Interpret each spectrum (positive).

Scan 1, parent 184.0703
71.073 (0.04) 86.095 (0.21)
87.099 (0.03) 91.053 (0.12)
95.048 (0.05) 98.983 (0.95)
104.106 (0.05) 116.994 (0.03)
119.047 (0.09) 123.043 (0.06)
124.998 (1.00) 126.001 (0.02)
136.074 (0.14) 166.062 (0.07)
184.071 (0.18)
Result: Composition C5H15NO4P+; not identified further. Eluted at 0.3 min.
Assigned peaks: 166.062 C5H13NO3P+; 104.106 C5H14NO+; 98.983 H4O4P+; 86.095 C5H12N+

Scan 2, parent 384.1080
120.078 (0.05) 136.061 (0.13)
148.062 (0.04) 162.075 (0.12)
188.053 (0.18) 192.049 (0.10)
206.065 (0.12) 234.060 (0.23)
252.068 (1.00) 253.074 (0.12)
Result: Losses from the precursor: C5H8O4 to 252.068. Formula candidates: C17H22NO7S+ (100% of fragment height). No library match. Eluted at 0.5 min.

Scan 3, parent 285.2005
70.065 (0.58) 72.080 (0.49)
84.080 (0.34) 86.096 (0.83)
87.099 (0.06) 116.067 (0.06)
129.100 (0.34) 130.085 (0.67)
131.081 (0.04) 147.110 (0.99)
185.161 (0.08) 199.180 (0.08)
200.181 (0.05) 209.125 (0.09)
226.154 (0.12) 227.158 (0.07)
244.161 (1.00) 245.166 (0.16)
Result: By mass alone: 86.096 C5H12N+, 84.080 C5H10N+, 72.080 C4H10N+, 70.065 C4H8N+. Possible markers: 86.096 (leucine or isoleucine immonium), 84.080 (lysine or pipecolate immonium), 70.065 (proline immonium). No formula scored well. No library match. Eluted at 2.8 min.

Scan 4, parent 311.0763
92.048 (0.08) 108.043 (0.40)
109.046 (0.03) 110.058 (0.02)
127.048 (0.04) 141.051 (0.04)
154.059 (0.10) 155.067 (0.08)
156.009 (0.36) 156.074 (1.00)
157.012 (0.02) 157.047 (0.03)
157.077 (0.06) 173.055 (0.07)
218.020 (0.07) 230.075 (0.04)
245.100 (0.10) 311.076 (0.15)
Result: Tentative composition C12H15N4O4S+. This scan alone may not settle the call. Much of the strong signal is not assigned to this ion. Eluted at 3.8 min.

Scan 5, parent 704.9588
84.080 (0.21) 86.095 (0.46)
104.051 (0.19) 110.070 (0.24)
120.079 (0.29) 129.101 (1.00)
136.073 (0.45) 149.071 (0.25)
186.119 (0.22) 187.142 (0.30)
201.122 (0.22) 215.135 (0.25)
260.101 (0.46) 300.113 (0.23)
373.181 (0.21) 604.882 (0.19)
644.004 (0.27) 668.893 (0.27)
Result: By mass alone: 86.095 C5H12N+, 84.080 C5H10N+. Possible markers: 86.095 (leucine or isoleucine immonium), 84.080 (lysine or pipecolate immonium). No formula scored well. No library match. Eluted at 3.9 min.

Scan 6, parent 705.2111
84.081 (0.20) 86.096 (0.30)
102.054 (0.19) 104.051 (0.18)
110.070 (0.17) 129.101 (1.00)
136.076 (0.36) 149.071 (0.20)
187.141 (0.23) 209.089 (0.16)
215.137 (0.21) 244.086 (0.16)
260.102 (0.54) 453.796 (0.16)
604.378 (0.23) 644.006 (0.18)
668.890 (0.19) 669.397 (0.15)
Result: By mass alone: 102.054 C4H8NO2+, 86.096 C5H12N+, 84.081 C5H10N+. Possible markers: 86.096 (leucine or isoleucine immonium), 84.081 (lysine or pipecolate immonium). No formula scored well. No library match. Eluted at 3.9 min.

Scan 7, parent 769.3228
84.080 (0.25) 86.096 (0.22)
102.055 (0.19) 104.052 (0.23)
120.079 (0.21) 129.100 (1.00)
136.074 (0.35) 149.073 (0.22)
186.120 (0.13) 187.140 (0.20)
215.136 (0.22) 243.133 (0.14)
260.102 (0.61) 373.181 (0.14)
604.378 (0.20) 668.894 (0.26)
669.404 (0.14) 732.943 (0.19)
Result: By mass alone: 102.055 C4H8NO2+, 86.096 C5H12N+, 84.080 C5H10N+. Possible markers: 86.096 (leucine or isoleucine immonium), 84.080 (lysine or pipecolate immonium). No formula scored well. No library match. Eluted at 3.9 min.

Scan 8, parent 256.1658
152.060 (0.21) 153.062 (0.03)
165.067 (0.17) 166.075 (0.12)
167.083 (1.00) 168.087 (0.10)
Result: Formula candidates: C10H27NO4P+ (66% of fragment height). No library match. Eluted at 4.0 min.

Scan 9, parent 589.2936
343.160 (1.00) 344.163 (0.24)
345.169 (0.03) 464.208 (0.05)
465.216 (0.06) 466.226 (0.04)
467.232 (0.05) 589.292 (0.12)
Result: Tentatively C=CC1=C(C)C(CC2=NC(=Cc3[nH]c(CC4NC(=O)C(C)=C4CC)c(C)c3CCC(=O)O)C(CCC(=O)O)=C2C)NC1=O (C33H40N4O6, [M+H]+). This scan alone may not settle the call. Eluted at 4.1 min.
Assigned peaks: 464.208 C27H30NO6+; 343.160 C14H23N4O6+
Structure candidates for C33H40N4O6 [M+H]+, most likely first: 51% C=CC1=C(C)C(CC2=NC(=Cc3[nH]c(CC4NC(=O)C(C)=C4CC)c(C)c3CCC(=O)O)C(CCC(=O)O)=C2C)NC1=O; 49% none of these

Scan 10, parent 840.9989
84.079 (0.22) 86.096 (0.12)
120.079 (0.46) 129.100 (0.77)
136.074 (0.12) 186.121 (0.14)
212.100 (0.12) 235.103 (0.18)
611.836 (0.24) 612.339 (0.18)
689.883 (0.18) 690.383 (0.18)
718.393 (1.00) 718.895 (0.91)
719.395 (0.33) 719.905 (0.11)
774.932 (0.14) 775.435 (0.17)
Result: By mass alone: 86.096 C5H12N+, 84.079 C5H10N+. Possible markers: 84.079 (lysine or pipecolate immonium). No formula scored well. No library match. Eluted at 4.3 min.

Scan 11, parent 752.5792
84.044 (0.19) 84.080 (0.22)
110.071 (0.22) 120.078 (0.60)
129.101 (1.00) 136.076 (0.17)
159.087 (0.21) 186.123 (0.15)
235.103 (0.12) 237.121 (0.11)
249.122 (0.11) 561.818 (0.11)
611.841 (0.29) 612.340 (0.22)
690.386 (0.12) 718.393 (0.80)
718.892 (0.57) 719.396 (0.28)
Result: By mass alone: 84.080 C5H10N+. Possible markers: 84.080 (lysine or pipecolate immonium). No formula scored well. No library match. Eluted at 4.4 min.

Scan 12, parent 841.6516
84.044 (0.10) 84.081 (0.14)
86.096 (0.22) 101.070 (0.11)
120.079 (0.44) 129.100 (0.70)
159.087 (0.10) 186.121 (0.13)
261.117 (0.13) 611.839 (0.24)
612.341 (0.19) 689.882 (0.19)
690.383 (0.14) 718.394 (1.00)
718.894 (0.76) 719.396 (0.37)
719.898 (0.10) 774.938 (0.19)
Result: By mass alone: 101.070 C4H9N2O+, 86.096 C5H12N+, 84.081 C5H10N+. Possible markers: 86.096 (leucine or isoleucine immonium). No formula scored well. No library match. Eluted at 4.4 min.

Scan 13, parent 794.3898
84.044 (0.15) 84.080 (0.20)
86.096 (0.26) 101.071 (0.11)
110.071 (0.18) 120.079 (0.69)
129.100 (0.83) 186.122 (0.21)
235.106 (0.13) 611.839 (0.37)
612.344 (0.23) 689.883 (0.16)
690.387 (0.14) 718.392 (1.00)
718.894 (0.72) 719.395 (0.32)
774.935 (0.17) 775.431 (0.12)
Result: By mass alone: 101.071 C4H9N2O+, 86.096 C5H12N+, 84.080 C5H10N+. Possible markers: 86.096 (leucine or isoleucine immonium), 84.080 (lysine or pipecolate immonium). No formula scored well. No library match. Eluted at 4.4 min.

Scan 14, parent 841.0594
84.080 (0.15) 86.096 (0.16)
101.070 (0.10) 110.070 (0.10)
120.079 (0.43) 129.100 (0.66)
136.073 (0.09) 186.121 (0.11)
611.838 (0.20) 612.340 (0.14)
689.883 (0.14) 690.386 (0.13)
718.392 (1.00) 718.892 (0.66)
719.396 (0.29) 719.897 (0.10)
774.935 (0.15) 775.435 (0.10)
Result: By mass alone: 101.070 C4H9N2O+, 86.096 C5H12N+, 84.080 C5H10N+. Possible markers: 86.096 (leucine or isoleucine immonium), 84.080 (lysine or pipecolate immonium). No formula scored well. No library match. Eluted at 4.4 min.

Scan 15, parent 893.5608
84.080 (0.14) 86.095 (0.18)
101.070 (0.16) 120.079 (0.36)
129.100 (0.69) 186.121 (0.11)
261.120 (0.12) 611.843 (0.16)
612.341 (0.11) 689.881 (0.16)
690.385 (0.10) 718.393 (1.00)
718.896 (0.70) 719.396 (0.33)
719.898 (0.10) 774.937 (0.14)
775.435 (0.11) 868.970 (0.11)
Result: By mass alone: 101.070 C4H9N2O+, 86.095 C5H12N+, 84.080 C5H10N+. Possible markers: 86.095 (leucine or isoleucine immonium). No formula scored well. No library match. Eluted at 4.4 min.

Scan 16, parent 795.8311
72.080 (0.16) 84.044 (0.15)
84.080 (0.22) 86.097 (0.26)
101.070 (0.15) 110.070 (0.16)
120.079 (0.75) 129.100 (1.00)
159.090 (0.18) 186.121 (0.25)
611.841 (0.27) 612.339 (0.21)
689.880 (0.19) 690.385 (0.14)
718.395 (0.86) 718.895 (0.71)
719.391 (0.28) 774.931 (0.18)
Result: By mass alone: 101.070 C4H9N2O+, 86.097 C5H12N+, 84.080 C5H10N+, 72.080 C4H10N+. Possible markers: 86.097 (leucine or isoleucine immonium), 84.080 (lysine or pipecolate immonium). No formula scored well. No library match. Eluted at 4.4 min.

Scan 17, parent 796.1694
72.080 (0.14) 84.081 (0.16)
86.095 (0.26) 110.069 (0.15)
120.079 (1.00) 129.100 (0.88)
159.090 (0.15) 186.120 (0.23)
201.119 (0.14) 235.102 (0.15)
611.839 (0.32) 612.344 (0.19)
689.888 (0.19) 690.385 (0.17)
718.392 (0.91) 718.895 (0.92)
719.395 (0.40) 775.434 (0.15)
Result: By mass alone: 86.095 C5H12N+, 84.081 C5H10N+, 72.080 C4H10N+. Possible markers: 86.095 (leucine or isoleucine immonium), 84.081 (lysine or pipecolate immonium). No formula scored well. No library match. Eluted at 4.4 min.

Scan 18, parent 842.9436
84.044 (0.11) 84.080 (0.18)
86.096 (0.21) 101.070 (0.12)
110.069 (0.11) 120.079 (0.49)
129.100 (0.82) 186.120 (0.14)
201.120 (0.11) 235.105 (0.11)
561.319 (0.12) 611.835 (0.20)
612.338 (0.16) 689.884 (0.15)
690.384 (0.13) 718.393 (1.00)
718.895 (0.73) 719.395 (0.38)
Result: By mass alone: 101.070 C4H9N2O+, 86.096 C5H12N+, 84.080 C5H10N+. Possible markers: 86.096 (leucine or isoleucine immonium), 84.080 (lysine or pipecolate immonium). No formula scored well. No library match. Eluted at 4.4 min.

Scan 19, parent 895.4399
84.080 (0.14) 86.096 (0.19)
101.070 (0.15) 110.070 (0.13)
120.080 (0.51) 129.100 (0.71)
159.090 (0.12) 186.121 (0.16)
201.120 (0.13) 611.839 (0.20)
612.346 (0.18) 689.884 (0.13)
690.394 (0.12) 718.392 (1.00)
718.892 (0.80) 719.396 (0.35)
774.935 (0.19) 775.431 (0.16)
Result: By mass alone: 101.070 C4H9N2O+, 86.096 C5H12N+, 84.080 C5H10N+. Possible markers: 86.096 (leucine or isoleucine immonium). No formula scored well. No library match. Eluted at 4.4 min.

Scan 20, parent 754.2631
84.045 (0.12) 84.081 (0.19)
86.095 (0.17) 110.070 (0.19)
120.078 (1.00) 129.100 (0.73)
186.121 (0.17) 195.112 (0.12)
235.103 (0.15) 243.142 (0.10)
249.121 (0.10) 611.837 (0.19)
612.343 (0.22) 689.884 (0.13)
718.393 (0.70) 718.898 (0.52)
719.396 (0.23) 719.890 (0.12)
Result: By mass alone: 86.095 C5H12N+, 84.081 C5H10N+, 84.045 C4H6NO+. Possible markers: 86.095 (leucine or isoleucine immonium), 84.081 (lysine or pipecolate immonium). No formula scored well. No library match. Eluted at 4.4 min.

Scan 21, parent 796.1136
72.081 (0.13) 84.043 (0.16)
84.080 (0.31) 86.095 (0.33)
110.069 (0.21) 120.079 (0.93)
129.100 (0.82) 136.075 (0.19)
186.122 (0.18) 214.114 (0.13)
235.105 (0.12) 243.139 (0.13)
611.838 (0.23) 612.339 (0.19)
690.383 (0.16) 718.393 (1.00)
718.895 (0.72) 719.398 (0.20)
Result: By mass alone: 86.095 C5H12N+, 84.080 C5H10N+, 72.081 C4H10N+. Possible markers: 86.095 (leucine or isoleucine immonium), 84.080 (lysine or pipecolate immonium). No formula scored well. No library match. Eluted at 4.4 min.

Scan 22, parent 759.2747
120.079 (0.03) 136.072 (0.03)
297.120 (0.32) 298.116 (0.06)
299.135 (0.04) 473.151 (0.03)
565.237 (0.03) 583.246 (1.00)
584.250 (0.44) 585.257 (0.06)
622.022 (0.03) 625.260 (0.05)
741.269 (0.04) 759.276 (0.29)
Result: Likely formula C39H42N4O12 ([M+H]+, ion C39H43N4O12+). Eluted at 4.6 min.

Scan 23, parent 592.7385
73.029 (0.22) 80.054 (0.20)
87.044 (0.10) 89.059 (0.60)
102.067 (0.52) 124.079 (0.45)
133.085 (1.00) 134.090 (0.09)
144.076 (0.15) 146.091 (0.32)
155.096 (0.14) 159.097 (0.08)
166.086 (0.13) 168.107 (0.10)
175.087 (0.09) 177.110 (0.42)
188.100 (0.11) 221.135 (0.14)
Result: By mass alone: 89.059 C4H9O2+, 87.044 C4H7O2+, 73.029 C3H5O2+. Possible markers: 89.059 (polyethylene glycol unit). No formula scored well. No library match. Eluted at 4.7 min.

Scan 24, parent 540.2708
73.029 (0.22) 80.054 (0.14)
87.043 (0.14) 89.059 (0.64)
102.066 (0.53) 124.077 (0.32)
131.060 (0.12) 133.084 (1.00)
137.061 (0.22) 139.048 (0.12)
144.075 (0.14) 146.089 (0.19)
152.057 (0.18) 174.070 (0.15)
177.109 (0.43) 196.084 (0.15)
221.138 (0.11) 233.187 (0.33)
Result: By mass alone: 144.075 C5H10N3O2+, 89.059 C4H9O2+, 87.043 C4H7O2+, 73.029 C3H5O2+. Possible markers: 89.059 (polyethylene glycol unit). No formula scored well. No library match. Eluted at 4.8 min.

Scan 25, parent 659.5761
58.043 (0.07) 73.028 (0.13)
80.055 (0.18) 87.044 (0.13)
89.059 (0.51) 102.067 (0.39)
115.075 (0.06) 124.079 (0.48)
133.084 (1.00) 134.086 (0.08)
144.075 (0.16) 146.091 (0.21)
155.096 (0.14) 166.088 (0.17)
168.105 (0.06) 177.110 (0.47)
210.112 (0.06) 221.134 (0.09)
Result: By mass alone: 144.075 C5H10N3O2+, 89.059 C4H9O2+, 87.044 C4H7O2+, 73.028 C3H5O2+. Possible markers: 89.059 (polyethylene glycol unit). No formula scored well. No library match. Eluted at 4.8 min.

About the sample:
Organism or sample type: Homo sapiens
Mass spectrometer: impact
Material: intestinal biopsy
Clinical group: inflammatory bowel disease
Repository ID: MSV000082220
